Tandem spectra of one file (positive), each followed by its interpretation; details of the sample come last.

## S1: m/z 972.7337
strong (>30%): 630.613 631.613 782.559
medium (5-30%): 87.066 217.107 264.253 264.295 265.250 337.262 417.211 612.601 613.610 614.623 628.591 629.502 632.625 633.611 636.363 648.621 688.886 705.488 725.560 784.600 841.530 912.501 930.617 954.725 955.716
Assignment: Best ion formula, uncertain: C54H102NO13+. RT = 6.0 min

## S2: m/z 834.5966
strong (>30%): 184.051
medium (5-30%): 69.100 104.072 107.061 124.972 146.953 175.107 186.054 199.151 207.977 [C6H4NNaO4P+] 522.587 526.333 575.496 649.514 650.527 651.452 651.531 652.526 725.552 766.556 773.509 774.511 775.518 776.534 790.526 831.553 832.576 834.588 [C46H86NNaO8P+ precursor]
Assignment: Best ion formula, uncertain: C46H86NNaO8P+. (p = 0.58). RT = 6.6 min

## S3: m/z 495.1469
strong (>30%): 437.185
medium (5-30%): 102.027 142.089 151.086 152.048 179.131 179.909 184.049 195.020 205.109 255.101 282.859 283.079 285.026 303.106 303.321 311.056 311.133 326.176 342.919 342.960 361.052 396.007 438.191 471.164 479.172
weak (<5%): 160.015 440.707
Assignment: Best ion formula, uncertain: C21H28NaO12+. Much of the strong signal is not assigned to this ion. RT = 5.1 min

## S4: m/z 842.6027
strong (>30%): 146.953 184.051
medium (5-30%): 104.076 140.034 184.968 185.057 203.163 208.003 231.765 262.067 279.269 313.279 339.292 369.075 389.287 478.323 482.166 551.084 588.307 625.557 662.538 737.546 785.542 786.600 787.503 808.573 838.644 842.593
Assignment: Losses from the precursor: C6H12O6 to 662.538. Small ions: 140.034 C6H6NO3+. RT = 7.8 min

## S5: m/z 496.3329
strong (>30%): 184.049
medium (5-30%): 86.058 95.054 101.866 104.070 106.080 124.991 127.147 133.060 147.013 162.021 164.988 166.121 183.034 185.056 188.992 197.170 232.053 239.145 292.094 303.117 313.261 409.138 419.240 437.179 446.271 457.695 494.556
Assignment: Small ions: 127.147 C9H19+, 104.070 C4H10NO2+. RT = 5.6 min

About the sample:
Organism or sample type: Homo sapiens
Acquired on: maXis
Sample: material: mouth rinse; method: C18 reversed-phase, positive ESI, maXis qTOF
Dataset: Cross Sectional CF Sputum Samples
Keywords: cystic fibrosis, sputum
MassIVE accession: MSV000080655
